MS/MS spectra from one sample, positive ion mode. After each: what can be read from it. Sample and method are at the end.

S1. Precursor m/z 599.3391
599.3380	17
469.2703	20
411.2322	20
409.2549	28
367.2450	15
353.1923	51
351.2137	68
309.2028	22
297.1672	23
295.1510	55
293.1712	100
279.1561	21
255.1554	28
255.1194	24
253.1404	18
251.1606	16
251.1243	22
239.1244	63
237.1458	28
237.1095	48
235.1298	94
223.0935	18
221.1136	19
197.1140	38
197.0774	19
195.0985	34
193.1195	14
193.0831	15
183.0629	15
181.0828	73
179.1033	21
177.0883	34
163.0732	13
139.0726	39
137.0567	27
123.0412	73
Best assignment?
Tentative composition C29H52NaO11+. Another ion of the same compound would help confirm this. Elutes at 9.0 min.
Annotated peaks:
137.0567 C6H10NaO2+
139.0726 C6H12NaO2+
163.0732 C8H12NaO2+
177.0883 C9H14NaO2+
179.1033 C9H16NaO2+
181.0828 C8H14NaO3+
183.0629 C7H12NaO4+
193.0831 C9H14NaO3+
193.1195 C10H18NaO2+
195.0985 C9H16NaO3+
197.0774 C8H14NaO4+
197.1140 C9H18NaO3+
221.1136 C11H18NaO3+
223.0935 C10H16NaO4+
235.1298 C12H20NaO3+
237.1095 C11H18NaO4+
237.1458 C12H22NaO3+
239.1244 C11H20NaO4+
251.1243 C12H20NaO4+
251.1606 C13H24NaO3+
253.1404 C12H22NaO4+
255.1194 C11H20NaO5+
255.1554 C12H24NaO4+
279.1561 C14H24NaO4+
293.1712 C15H26NaO4+
295.1510 C14H24NaO5+
297.1672 C14H26NaO5+
309.2028 C16H30NaO4+
351.2137 C18H32NaO5+
353.1923 C17H30NaO6+
367.2450 C19H36NaO5+
409.2549 C21H38NaO6+
599.3380 C29H52NaO11+ precursor

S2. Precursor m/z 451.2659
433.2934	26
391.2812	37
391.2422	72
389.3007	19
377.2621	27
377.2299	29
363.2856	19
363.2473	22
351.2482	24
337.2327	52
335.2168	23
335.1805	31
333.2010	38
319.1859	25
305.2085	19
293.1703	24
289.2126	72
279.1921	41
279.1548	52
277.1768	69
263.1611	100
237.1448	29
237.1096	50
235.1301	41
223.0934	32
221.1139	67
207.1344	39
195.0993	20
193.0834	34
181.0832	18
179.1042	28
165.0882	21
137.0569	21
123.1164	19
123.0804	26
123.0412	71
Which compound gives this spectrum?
Tentative composition C23H40NaO7+. Elutes at 9.1 min.
Annotated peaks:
123.0804 C8H11O+
123.1164 C9H15+
137.0569 C6H10NaO2+
165.0882 C8H14NaO2+
179.1042 C9H16NaO2+
181.0832 C8H14NaO3+
193.0834 C9H14NaO3+
195.0993 C9H16NaO3+
207.1344 C11H20NaO2+
221.1139 C11H18NaO3+
223.0934 C10H16NaO4+
235.1301 C12H20NaO3+
237.1096 C11H18NaO4+
237.1448 C12H22NaO3+
263.1611 C14H24NaO3+
277.1768 C15H26NaO3+
279.1548 C14H24NaO4+
279.1921 C15H28NaO3+
289.2126 C17H30NaO2+
293.1703 C15H26NaO4+
305.2085 C17H30NaO3+
319.1859 C17H28NaO4+
337.2327 C18H34NaO4+
351.2482 C19H36NaO4+
363.2856 C21H40NaO3+ (loss of C2O4)
377.2299 C22H33O5+ (loss of CH7NaO2)

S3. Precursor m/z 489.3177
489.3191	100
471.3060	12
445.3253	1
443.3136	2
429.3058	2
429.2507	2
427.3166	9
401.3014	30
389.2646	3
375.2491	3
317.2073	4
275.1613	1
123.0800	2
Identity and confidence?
Tentative composition C27H46NaO6+. Elutes at 9.5 min.
Annotated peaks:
123.0800 C8H11O+
275.1613 C15H24NaO3+
317.2073 C18H30NaO3+
375.2491 C21H36NaO4+
389.2646 C22H38NaO4+
401.3014 C24H42NaO3+ (loss of C3H4O3)
427.3166 C26H44NaO3+ (loss of CH2O3)
471.3060 C27H44NaO5+ (loss of H2O)
489.3191 C27H46NaO6+ precursor

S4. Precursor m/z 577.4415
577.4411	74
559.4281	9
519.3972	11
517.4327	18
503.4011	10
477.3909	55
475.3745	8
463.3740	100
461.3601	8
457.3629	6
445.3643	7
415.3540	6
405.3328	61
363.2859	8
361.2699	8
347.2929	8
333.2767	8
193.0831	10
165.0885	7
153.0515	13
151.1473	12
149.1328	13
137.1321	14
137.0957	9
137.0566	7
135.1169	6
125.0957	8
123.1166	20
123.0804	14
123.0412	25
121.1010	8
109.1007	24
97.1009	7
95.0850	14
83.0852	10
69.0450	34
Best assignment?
Tentative composition C33H62NaO6+. Elutes at 10.8 min.
Annotated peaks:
83.0852 C6H11+
95.0850 C7H11+
97.1009 C7H13+
109.1007 C8H13+
121.1010 C9H13+
123.0804 C8H11O+
123.1166 C9H15+
125.0957 C8H13O+
135.1169 C10H15+
137.0566 C6H10NaO2+
137.0957 C9H13O+
137.1321 C10H17+
149.1328 C11H17+
151.1473 C11H19+
153.0515 C6H10NaO3+
165.0885 C8H14NaO2+
193.0831 C9H14NaO3+
333.2767 C22H37O2+
347.2929 C23H39O2+
361.2699 C21H38NaO3+
363.2859 C21H40NaO3+
405.3328 C24H46NaO3+
415.3540 C26H48NaO2+
445.3643 C27H50NaO3+
457.3629 C28H50NaO3+
463.3740 C27H52NaO4+
475.3745 C28H52NaO4+
577.4411 C33H62NaO6+ precursor

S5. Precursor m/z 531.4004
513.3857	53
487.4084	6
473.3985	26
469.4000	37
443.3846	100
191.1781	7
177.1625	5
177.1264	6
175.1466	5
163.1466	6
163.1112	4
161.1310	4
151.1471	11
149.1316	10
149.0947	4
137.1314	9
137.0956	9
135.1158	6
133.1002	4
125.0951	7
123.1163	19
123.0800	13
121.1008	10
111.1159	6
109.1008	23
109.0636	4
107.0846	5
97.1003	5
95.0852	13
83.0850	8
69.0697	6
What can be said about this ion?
Low-mass fragments fit 151.1471 C11H19+, 149.1316 C11H17+, 137.0956 C9H13O+, 135.1158 C10H15+, 123.1163 C9H15+, 123.0800 C8H11O+, 121.1008 C9H13+, 111.1159 C8H15+, 109.1008 C8H13+, 107.0846 C8H11+, 97.1003 C7H13+, 95.0852 C7H11+, 83.0850 C6H11+, 69.0697 C5H9+. Elutes at 10.8 min.

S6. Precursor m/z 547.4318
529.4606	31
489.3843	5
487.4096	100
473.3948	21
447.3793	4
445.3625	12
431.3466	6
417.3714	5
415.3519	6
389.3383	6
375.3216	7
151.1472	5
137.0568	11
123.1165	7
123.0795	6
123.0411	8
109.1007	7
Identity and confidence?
Losses from the precursor: C2H4O2 to 487.4096. Low-mass fragments fit 151.1472 C11H19+, 123.1165 C9H15+, 123.0795 C8H11O+, 109.1007 C8H13+. Elutes at 11.2 min.

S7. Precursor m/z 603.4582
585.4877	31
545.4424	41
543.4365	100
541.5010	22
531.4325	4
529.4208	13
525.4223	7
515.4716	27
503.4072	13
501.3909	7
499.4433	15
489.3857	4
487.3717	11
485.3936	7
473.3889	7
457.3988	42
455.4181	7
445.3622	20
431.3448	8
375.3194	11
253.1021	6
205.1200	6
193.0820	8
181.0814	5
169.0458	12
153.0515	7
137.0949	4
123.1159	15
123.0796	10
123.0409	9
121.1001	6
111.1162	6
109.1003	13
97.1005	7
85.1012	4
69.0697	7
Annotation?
Losses from the precursor: C2H4O2 to 543.4365, C6H10O4 to 457.3988. Low-mass fragments fit 123.1159 C9H15+, 123.0796 C8H11O+, 111.1162 C8H15+, 109.1003 C8H13+, 97.1005 C7H13+, 69.0697 C5H9+. Elutes at 11.2 min.

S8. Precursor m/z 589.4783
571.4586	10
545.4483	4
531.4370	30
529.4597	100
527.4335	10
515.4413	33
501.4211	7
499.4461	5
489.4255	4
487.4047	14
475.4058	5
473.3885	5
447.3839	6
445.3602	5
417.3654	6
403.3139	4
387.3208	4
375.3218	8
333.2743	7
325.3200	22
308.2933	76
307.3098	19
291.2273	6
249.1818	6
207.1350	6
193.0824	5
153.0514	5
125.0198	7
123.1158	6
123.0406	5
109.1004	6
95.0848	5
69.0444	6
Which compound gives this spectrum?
Low-mass fragments fit 123.1158 C9H15+, 109.1004 C8H13+, 69.0444 C3H5N2+. Elutes at 11.2 min.

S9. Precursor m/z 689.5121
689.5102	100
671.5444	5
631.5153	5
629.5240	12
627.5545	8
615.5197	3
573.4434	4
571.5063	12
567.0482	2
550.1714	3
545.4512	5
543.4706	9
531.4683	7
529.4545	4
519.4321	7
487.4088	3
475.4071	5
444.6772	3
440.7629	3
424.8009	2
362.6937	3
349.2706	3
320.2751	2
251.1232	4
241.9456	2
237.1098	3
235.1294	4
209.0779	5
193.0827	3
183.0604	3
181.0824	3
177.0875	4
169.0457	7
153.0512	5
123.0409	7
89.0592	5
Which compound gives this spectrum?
Low-mass fragments fit 89.0592 C4H9O2+. Elutes at 11.6 min.

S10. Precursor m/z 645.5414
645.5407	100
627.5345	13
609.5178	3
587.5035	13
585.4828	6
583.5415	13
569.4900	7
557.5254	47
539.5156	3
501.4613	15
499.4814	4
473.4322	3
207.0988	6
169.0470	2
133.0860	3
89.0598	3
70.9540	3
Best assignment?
Tentative composition C39H74NaO5+. Elutes at 12.0 min.
Annotated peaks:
169.0470 C6H10NaO4+
207.0988 C10H16NaO3+
499.4814 C33H64NaO+
501.4613 C32H62NaO2+
583.5415 C38H72NaO2+ (loss of CH2O3)
585.4828 C36H66NaO4+ (loss of C3H8O)
645.5407 C39H74NaO5+ precursor

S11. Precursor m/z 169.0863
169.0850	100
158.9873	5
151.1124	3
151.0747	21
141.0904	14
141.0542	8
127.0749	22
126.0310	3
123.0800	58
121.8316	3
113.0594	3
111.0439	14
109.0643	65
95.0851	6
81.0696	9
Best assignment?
Likely formula C9H12O3 ([M+H]+, ion C9H13O3+). Elutes at 14.6 min.
Structure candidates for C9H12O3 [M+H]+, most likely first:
0.11 3-methyl-2-(3-oxobutyl)-2H-furan-5-one, CC(=O)CCC1OC(=O)C=C1C
0.04 3,5-dimethyl-5-(2-oxopropyl)furan-2-one, CC(=O)CC1(C)C=C(C)C(=O)O1
0.03 8-oxaspiro[4.5]decane-7,9-dione, O=C1CC2(CCCC2)CC(=O)O1
0.82 none of these
Annotated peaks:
81.0696 C6H9+ (loss of C3H4O3)
95.0851 C7H11+ (loss of C2H2O3)
109.0643 C7H9O+ (loss of C2H4O2)
111.0439 C6H7O2+ (loss of C3H6O)
113.0594 C6H9O2+ (loss of C3H4O)
123.0800 C8H11O+ (loss of CH2O2)
127.0749 C7H11O2+ (loss of C2H2O)
141.0542 C7H9O3+ (loss of C2H4)
141.0904 C8H13O2+ (loss of CO)
151.0747 C9H11O2+ (loss of H2O)
169.0850 C9H13O3+ precursor

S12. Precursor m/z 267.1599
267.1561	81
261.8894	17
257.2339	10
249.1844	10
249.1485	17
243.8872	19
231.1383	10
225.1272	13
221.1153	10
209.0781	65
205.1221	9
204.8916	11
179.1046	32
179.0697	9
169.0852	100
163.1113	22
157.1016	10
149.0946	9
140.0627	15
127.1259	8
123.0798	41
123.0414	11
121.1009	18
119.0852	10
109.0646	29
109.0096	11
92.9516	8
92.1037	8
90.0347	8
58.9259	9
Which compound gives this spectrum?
Losses from the precursor: H2O to 249.1485. Low-mass fragments fit 163.1113 C11H15O+, 123.0798 C8H11O+, 121.1009 C9H13+, 119.0852 C9H11+, 109.0646 C7H9O+. Elutes at 14.6 min.

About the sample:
Mass spectrometer: LTQ Orbitrap Elite
Study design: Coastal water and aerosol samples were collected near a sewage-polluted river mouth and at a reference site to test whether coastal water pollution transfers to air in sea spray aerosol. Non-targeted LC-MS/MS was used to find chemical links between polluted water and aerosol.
Run type: standard
Material: sea spray aerosol on filter
Project: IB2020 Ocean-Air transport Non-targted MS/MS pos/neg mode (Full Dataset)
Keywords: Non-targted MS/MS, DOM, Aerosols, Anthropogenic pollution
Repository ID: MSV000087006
